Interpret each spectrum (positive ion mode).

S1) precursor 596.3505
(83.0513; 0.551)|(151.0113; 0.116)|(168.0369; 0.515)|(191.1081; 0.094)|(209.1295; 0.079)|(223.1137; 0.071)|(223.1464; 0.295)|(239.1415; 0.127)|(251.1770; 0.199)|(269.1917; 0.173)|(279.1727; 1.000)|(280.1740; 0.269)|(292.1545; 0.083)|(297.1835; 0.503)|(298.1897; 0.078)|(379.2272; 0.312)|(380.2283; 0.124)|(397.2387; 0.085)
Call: Ion formula probably C33H51NNaO7+. This ion alone may not settle the call. Confidence 0.68. Observed at 9.8 min.
Peak assignments: 269.1917 C19H25O+; 223.1137 C16H15O+; 191.1081 C12H15O2+

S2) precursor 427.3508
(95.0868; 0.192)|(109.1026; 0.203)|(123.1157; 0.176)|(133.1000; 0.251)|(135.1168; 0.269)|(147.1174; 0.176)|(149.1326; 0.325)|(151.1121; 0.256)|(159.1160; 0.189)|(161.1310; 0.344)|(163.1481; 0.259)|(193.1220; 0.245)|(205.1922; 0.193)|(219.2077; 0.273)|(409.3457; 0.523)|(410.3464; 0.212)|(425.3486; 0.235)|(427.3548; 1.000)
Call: Ion formula probably C29H47O2+. Confidence 0.56. Observed at 9.9 min.
Peak assignments: 409.3457 C29H45O+ loss of H2O; 219.2077 C16H27+; 205.1922 C15H25+; 193.1220 C12H17O2+; 159.1160 C12H15+; 151.1121 C10H15O+; 147.1174 C11H15+; 133.1000 C10H13+; 109.1026 C8H13+; 95.0868 C7H11+

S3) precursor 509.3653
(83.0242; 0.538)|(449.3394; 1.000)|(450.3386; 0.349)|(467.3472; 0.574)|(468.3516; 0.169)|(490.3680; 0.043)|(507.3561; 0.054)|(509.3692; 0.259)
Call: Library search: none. No formula scored well. Neutral losses: C2H4O2 to 449.3394. By mass alone: 83.0242 C3H3N2O+. Observed at 10.2 min.

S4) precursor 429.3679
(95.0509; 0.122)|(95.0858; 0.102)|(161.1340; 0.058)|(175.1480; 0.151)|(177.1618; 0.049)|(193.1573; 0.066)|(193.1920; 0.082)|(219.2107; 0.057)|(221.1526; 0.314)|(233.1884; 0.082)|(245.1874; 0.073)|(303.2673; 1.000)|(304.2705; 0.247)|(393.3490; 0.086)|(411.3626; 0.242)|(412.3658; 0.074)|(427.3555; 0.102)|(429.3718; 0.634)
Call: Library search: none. Ranked ion formulas (unconfirmed): C24H49N2O4+ (81% of fragment height); C29H49O2+ (81% of fragment height). Observed at 10.5 min.

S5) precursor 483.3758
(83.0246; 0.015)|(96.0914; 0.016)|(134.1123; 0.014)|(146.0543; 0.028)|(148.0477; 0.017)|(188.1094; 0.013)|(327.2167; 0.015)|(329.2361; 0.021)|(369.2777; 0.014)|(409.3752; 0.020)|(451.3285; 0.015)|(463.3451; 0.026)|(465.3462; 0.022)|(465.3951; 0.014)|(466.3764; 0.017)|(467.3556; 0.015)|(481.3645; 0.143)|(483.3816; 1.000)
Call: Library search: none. No formula scored well. Neutral losses: C2H2O3 to 409.3752. By mass alone: 83.0246 C3H3N2O+. Observed at 10.5 min.

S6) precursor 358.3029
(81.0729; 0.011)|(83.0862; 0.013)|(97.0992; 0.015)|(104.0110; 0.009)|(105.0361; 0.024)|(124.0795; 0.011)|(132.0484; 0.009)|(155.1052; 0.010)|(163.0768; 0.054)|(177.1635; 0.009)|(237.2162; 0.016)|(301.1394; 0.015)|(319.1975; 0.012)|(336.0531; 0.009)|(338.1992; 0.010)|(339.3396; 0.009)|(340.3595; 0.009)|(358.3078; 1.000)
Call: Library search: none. No formula scored well. By mass alone: 97.0992 C7H13+, 83.0862 C6H11+. Observed at 10.5 min.

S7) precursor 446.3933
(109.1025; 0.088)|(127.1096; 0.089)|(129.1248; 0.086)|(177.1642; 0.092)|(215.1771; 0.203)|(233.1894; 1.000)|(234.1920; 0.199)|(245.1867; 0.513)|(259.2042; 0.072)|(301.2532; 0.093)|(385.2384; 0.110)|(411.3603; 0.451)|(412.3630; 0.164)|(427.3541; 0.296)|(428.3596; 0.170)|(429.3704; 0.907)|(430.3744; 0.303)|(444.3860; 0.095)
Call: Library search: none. Ranked ion formulas (unconfirmed): C24H52N3O4+ (84% of fragment height). By mass alone: 109.1025 C8H13+. Observed at 10.5 min.

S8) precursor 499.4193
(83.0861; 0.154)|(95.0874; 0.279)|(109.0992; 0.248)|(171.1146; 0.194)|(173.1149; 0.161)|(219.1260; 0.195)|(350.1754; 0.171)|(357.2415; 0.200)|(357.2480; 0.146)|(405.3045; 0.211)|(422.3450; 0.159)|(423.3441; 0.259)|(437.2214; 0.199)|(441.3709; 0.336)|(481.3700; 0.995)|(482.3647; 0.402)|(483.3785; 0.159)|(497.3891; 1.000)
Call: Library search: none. No formula scored well. By mass alone: 83.0861 C6H11+. Observed at 10.6 min.

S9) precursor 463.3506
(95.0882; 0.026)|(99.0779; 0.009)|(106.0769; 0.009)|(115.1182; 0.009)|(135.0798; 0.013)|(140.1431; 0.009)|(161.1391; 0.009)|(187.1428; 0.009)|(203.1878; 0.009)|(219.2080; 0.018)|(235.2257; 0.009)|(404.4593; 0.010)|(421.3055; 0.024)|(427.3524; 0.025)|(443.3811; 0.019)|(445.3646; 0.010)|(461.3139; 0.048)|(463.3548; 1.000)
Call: Ion formula probably C30H48NaO2+. This ion alone may not settle the call. Observed at 10.6 min.

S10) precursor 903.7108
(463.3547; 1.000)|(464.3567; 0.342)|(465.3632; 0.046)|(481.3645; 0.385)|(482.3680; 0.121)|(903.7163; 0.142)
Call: Ion formula probably C60H96NaO4+. Confidence 0.85. Observed at 10.6 min.

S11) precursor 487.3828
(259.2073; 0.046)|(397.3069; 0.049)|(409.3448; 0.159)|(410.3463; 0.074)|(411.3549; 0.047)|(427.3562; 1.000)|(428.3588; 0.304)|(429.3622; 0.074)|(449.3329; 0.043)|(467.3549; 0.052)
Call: Ion formula probably C31H51O4+. This scan alone may not settle the call. Confidence 0.58. Observed at 10.7 min.
Peak assignments: 427.3562 C29H47O2+ loss of C2H4O2; 409.3448 C29H45O+ loss of C2H6O3; 397.3069 C27H41O2+ loss of C4H10O2; 259.2073 C18H27O+

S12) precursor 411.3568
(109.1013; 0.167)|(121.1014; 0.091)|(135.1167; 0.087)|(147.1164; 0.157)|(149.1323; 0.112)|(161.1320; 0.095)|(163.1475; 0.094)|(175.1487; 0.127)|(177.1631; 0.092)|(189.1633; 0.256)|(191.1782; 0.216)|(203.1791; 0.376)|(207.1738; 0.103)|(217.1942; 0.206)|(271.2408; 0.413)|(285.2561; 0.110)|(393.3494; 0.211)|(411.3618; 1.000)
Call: Ion formula probably C29H47O+. This scan alone may not settle the call. Confidence 0.51. Observed at 10.8 min.
Peak assignments: 411.3618 C29H47O+ (precursor); 393.3494 C29H45+ loss of H2O; 285.2561 C21H33+ loss of C8H14O; 271.2408 C20H31+ loss of C9H16O; 217.1942 C16H25+ loss of C13H22O; 207.1738 C14H23O+; 203.1791 C15H23+; 189.1633 C14H21+; 177.1631 C13H21+; 147.1164 C11H15+; 109.1013 C8H13+

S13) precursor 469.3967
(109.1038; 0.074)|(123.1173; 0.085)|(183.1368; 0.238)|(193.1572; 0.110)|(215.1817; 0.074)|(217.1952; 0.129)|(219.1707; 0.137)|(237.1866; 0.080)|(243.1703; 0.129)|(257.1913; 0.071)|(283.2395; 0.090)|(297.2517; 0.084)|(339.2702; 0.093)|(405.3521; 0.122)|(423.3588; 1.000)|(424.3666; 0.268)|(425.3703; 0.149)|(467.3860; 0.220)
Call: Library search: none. Ranked ion formulas (unconfirmed): C27H53N2O4+ (80% of fragment height). Observed at 10.9 min.

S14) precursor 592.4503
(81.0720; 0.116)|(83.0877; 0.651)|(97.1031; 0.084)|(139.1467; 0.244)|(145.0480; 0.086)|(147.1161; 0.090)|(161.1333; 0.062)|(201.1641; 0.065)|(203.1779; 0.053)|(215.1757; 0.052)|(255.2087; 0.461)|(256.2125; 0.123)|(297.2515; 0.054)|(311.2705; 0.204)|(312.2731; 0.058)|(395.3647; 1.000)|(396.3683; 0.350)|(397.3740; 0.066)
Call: Likely Stigmasterol glucoside, CCC(C=CC(C)C1CCC2C3CC=C4CC(OC5OC(CO)C(O)C(O)C5O)CCC4(C)C3CCC12C)C(C)C or a close isomer (C35H58O6, [M+NH4]+). Class: Steroids and steroid derivatives. Confidence 0.74. Observed at 11.0 min.
Peak assignments: 395.3647 C29H47+ loss of C6H15NO6; 311.2705 C23H35+; 255.2087 C19H27+; 203.1779 C15H23+; 201.1641 C15H21+; 147.1161 C11H15+; 145.0480 C6H9O4+; 139.1467 C10H19+

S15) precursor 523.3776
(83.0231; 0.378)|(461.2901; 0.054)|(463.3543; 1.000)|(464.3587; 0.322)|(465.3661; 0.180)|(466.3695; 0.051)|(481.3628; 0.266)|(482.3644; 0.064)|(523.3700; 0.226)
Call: Ion formula probably C32H52NaO4+. This ion alone may not settle the call. Confidence 0.72. Observed at 11.1 min.
Peak assignments: 523.3700 C32H52NaO4+ (precursor); 481.3628 C30H50NaO3+ loss of C2H2O; 465.3661 C30H50NaO2+ loss of C2H2O2; 463.3543 C30H48NaO2+ loss of C2H4O2

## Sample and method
Source given for the study: eudicotyledons
Acquired on: Maxis II q-TOF
Preparation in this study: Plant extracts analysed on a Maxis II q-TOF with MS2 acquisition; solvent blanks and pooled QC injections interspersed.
Data set: Various plant parts
Tags: Euphorbia, LC-MS
